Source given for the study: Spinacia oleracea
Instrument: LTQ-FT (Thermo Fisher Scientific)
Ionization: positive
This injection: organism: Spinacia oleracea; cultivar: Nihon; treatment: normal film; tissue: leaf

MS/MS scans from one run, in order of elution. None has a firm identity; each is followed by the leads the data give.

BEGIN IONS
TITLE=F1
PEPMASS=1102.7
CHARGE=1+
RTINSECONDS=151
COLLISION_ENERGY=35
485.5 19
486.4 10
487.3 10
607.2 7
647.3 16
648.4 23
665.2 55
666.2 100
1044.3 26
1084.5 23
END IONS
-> Tentative composition C56H100N3O18+. The call may need more than this one scan. Estimated probability 0.59.

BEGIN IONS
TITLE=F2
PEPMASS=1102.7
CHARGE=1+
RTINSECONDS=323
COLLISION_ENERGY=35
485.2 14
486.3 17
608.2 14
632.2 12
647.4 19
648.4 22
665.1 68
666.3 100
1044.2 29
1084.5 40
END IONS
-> Tentatively Aureobasidin A, CCC(C)C1NC(=O)C2CCCN2C(=O)C(Cc2ccccc2)N(C)C(=O)C(Cc2ccccc2)NC(=O)C(C(C)C)N(C)C(=O)C(C(C)CC)OC(=O)C(C(C)(C)O)N(C)C(=O)C(CC(C)C)NC(=O)C(C(C)C)N(C)C1=O or a related isomer (C60H92N8O11, [M+H]+). The selected precursor is its M+1 isotope peak. Estimated probability 0.52.

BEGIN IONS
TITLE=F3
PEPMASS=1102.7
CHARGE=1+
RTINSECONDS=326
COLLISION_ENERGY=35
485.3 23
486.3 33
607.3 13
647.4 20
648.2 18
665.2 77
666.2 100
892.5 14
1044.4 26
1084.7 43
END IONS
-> Tentative composition C60H93N8O11+. The selected precursor is its M+1 isotope peak.

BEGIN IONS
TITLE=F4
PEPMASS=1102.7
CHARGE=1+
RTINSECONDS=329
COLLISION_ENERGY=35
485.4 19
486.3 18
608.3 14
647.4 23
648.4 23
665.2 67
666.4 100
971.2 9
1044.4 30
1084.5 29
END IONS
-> Tentatively Aureobasidin A, CCC(C)C1NC(=O)C2CCCN2C(=O)C(Cc2ccccc2)N(C)C(=O)C(Cc2ccccc2)NC(=O)C(C(C)C)N(C)C(=O)C(C(C)CC)OC(=O)C(C(C)(C)O)N(C)C(=O)C(CC(C)C)NC(=O)C(C(C)C)N(C)C1=O or a related isomer (C60H92N8O11, [M+H]+). The selected precursor is its M+1 isotope peak. Estimated probability 0.52.

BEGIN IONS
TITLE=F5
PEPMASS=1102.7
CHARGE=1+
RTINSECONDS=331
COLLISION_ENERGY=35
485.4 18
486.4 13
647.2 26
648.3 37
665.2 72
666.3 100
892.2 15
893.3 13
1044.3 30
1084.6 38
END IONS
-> Tentatively Aureobasidin A, CCC(C)C1NC(=O)C2CCCN2C(=O)C(Cc2ccccc2)N(C)C(=O)C(Cc2ccccc2)NC(=O)C(C(C)C)N(C)C(=O)C(C(C)CC)OC(=O)C(C(C)(C)O)N(C)C(=O)C(CC(C)C)NC(=O)C(C(C)C)N(C)C1=O or a related isomer (C60H92N8O11, [M+H]+). The selected precursor is its M+1 isotope peak. Estimated probability 0.52.

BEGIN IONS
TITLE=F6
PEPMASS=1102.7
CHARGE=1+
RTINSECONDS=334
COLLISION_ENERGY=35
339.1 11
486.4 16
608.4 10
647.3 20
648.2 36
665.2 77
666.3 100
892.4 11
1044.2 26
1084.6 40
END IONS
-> Tentatively Aureobasidin A, CCC(C)C1NC(=O)C2CCCN2C(=O)C(Cc2ccccc2)N(C)C(=O)C(Cc2ccccc2)NC(=O)C(C(C)C)N(C)C(=O)C(C(C)CC)OC(=O)C(C(C)(C)O)N(C)C(=O)C(CC(C)C)NC(=O)C(C(C)C)N(C)C1=O or a related isomer (C60H92N8O11, [M+H]+). The selected precursor is its M+1 isotope peak. Estimated probability 0.52.

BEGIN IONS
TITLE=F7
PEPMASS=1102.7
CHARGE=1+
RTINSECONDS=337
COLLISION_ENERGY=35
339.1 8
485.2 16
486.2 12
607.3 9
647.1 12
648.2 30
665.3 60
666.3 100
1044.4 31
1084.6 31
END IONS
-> Tentatively Aureobasidin A, CCC(C)C1NC(=O)C2CCCN2C(=O)C(Cc2ccccc2)N(C)C(=O)C(Cc2ccccc2)NC(=O)C(C(C)C)N(C)C(=O)C(C(C)CC)OC(=O)C(C(C)(C)O)N(C)C(=O)C(CC(C)C)NC(=O)C(C(C)C)N(C)C1=O or a related isomer (C60H92N8O11, [M+H]+). The selected precursor is its M+1 isotope peak. Estimated probability 0.52.

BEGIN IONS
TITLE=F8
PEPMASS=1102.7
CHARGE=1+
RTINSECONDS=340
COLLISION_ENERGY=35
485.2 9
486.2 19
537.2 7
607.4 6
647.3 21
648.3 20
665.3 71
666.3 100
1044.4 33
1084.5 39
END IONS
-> Tentatively Aureobasidin A, CCC(C)C1NC(=O)C2CCCN2C(=O)C(Cc2ccccc2)N(C)C(=O)C(Cc2ccccc2)NC(=O)C(C(C)C)N(C)C(=O)C(C(C)CC)OC(=O)C(C(C)(C)O)N(C)C(=O)C(CC(C)C)NC(=O)C(C(C)C)N(C)C1=O or a related isomer (C60H92N8O11, [M+H]+). The selected precursor is its M+1 isotope peak. Estimated probability 0.52.
